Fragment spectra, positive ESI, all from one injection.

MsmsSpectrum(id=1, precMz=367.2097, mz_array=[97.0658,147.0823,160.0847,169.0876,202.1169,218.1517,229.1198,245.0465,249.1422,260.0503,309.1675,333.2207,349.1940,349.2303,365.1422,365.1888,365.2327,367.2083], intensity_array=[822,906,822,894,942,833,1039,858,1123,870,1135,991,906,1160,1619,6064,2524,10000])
Best ion formula, uncertain: C18H32NaO6+. A better scan would help confirm this. Observed at 3.8 min.

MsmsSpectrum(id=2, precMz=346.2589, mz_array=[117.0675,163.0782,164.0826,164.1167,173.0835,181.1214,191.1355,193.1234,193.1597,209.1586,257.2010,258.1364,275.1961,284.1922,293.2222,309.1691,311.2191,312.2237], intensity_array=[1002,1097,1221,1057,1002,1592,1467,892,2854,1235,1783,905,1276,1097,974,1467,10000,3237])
Ion formula C18H36NO5+; adduct and structure open. A better scan would help confirm this. Observed at 3.8 min.

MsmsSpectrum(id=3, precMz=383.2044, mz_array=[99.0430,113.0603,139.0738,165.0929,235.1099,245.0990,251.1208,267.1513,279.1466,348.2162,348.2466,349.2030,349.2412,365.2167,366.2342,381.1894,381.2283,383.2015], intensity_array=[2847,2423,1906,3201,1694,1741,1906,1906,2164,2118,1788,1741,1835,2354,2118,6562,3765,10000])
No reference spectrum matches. Formula: undetermined. Low-mass fragments fit 113.0603 C6H9O2+. Observed at 3.8 min.

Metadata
Source: Homo sapiens
Mass spectrometer: maXis
Preparation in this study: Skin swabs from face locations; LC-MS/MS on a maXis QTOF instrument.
Run details: time: day 1, 8 hours after first use; treatment: Colgate facial cleanser; material: facial skin swab
Data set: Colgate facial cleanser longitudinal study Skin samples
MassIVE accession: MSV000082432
